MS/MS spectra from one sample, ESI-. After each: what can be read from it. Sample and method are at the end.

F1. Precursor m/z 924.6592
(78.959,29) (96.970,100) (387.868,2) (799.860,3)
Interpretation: Ion C48H95NO13P-, likely [M+HCOO]- of C47H94NO11P; structure open.
Fragment ions: 78.959: O3P-; 96.970: H2O4P-

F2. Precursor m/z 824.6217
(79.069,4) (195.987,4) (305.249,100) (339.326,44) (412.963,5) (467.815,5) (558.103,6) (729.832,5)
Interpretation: Probably PE 42:3, C47H88NO8P, as [M-H]-.
Fragment ions: 305.249: C20H33O2-; 339.326: C22H43O2-

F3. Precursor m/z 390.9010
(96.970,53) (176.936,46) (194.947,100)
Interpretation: Reads as inorganic or metal-containing ion.

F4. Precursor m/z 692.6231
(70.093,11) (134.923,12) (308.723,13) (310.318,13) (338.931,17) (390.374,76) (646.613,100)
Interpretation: Probably Cer 42:2;O2, C42H81NO3, as [M+HCOO]-.
Fragment ions: 390.374: C26H48NO-; 646.613: C42H80NO3- (loss of CH2O2)

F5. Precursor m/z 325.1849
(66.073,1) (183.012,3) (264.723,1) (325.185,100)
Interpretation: Best ion formula, uncertain: C18H29O3S-.
Possible structures for C18H30O3S [M-H]- (probability): Dodecylbenzenesulfonic acid, CCCCCCCCCCCCc1ccc(S(=O)(=O)O)cc1 (30%); 4-dodecan-3-ylbenzenesulfonic acid, CCCCCCCCCC(CC)c1ccc(S(=O)(=O)O)cc1 (4%); other (66%)
Fragment ions: 183.012: C8H7O3S- (loss of C10H22); 325.185: C18H29O3S- (precursor)

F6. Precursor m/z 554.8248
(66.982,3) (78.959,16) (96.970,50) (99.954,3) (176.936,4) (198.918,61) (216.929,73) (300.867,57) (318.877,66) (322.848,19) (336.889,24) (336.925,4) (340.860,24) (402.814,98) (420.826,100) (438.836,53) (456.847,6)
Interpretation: Reads as inorganic or metal-containing ion.

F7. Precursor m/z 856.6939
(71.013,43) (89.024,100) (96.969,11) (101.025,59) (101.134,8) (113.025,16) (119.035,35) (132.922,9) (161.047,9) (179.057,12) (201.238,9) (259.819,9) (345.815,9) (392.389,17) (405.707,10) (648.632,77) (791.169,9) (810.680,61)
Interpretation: A weak lead: HexCer 42:1;O2, C48H93NO8, [M+HCOO]-.
Fragment ions: 71.013: C3H3O2-; 89.024: C3H5O3-; 101.025: C4H5O3-; 101.134: C7H17-; 113.025: C5H5O3-; 119.035: C4H7O4-; 179.057: C6H11O6-; 392.389: C26H50NO-; 648.632: C42H82NO3-; 810.680: C48H92NO8- (loss of CH2O2)

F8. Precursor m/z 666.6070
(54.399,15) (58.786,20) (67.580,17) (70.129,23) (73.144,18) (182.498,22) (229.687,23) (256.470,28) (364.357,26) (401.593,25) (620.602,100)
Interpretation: Ion formula C41H80NO5-; adduct and structure open. Much of the strong signal is not assigned to this ion.

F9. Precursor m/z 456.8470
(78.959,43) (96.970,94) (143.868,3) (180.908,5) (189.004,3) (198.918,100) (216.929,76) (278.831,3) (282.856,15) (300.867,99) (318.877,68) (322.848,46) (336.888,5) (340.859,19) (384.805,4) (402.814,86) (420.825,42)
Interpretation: Reads as inorganic or metal-containing ion.

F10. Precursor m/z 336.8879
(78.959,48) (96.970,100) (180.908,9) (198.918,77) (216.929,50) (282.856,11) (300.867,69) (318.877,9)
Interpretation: Reads as inorganic or metal-containing ion.

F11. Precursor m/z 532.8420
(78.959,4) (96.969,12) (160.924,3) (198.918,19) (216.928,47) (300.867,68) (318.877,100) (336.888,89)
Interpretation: Reads as inorganic or metal-containing ion.

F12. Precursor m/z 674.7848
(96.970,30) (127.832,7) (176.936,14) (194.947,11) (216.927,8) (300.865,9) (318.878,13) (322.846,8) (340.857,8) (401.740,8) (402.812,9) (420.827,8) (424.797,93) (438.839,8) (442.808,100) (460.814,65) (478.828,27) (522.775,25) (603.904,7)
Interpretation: Reads as inorganic or metal-containing ion.

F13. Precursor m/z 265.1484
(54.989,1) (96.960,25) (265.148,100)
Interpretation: Ion C12H25O4S-, likely [M-H]- of C12H26O4S; structure open. Likely class: Organic sulfuric acids and derivatives. A better scan would help confirm this.
Possible structures for C12H26O4S [M-H]- (probability): Dodecyl sulfate, CCCCCCCCCCCCOS(=O)(=O)O (22%); dodecan-5-yl hydrogen sulfate, CCCCCCCC(CCCC)OS(=O)(=O)O (5%); dodecan-6-yl hydrogen sulfate, CCCCCCC(CCCCC)OS(=O)(=O)O (5%); 2-methylundecyl hydrogen sulfate, CCCCCCCCCC(C)COS(=O)(=O)O (4%); 7-methylundecyl hydrogen sulfate, CCCCC(C)CCCCCCOS(=O)(=O)O (4%); other (60%)
Fragment ions: 96.960: HO4S- (loss of C12H24); 265.148: C12H25O4S- (precursor)

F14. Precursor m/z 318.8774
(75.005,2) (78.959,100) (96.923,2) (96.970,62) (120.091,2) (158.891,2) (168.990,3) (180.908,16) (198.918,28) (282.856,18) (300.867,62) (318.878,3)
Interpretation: Reads as inorganic or metal-containing ion.

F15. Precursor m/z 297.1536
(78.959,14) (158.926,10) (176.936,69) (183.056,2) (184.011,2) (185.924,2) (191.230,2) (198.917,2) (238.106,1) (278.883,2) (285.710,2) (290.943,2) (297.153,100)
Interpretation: Reads as inorganic or metal-containing ion.

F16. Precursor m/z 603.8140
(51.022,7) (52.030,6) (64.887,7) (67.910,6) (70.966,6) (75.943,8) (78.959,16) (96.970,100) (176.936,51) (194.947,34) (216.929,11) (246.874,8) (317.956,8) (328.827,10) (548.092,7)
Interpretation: Reads as inorganic or metal-containing ion.

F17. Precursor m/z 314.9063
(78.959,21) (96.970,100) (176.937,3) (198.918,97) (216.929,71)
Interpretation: Reads as inorganic or metal-containing ion.

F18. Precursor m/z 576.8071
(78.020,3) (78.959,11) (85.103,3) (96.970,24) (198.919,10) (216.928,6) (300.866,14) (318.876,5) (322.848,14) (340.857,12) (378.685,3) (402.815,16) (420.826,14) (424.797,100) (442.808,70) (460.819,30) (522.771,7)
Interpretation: Reads as inorganic or metal-containing ion.

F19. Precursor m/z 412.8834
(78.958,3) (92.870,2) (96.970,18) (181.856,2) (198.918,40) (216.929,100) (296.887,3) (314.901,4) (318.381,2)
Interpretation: Reads as inorganic or metal-containing ion.

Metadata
Organism or sample type: Homo sapiens
Mass spectrometer: Thermo Q Exactive Orbitrap
Strain: LNCaP AI
Extract: butanol-methanol (1:1)
Material: LNCaP AI cells
Method: negative polarity, reversed-phase C18
Run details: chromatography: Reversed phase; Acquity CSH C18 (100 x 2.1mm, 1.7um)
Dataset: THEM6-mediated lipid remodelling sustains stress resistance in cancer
